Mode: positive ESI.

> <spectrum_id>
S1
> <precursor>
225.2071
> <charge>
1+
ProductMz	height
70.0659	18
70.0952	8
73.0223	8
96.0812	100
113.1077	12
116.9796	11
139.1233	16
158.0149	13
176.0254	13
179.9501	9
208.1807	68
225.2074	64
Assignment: Neutral losses: NH3 to 208.1807. Low-mass fragments fit 139.1233 C8H15N2+, 113.1077 C6H13N2+, 96.0812 C6H10N+. Formula: undetermined. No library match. Elutes at 605 s. Collision energy 35.

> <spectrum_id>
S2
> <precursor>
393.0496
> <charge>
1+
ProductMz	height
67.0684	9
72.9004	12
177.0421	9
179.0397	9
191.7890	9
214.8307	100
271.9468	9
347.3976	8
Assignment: Reads as inorganic or metal-containing ion. Elutes at 614 s. Collision energy 35.

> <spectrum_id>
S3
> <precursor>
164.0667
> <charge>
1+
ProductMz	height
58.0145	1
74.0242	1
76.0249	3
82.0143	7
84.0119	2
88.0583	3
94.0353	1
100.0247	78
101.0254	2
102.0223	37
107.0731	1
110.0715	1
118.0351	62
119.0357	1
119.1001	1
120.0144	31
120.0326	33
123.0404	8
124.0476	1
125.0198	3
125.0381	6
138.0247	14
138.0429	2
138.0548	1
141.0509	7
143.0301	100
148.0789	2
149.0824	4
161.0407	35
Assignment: Likely magnesium adduct ion: MgC6H10N3O+. Elutes at 609 s. Collision energy 35.

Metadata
Acquired on: Q Exactive
Study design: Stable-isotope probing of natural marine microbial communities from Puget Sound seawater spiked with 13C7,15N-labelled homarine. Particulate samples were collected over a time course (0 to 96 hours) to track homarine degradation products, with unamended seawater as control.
Material: marine particulate matter on filter
Latitude and longitude as deposited: 48.15 N, 123.01 W
Dose: 90 nM
Treatment: 13C7,15N-labelled homarine
Setting: Puget Sound seawater, 8 m depth, summer
Method: HILIC positive mode DDA
Time: 6 hours
Project: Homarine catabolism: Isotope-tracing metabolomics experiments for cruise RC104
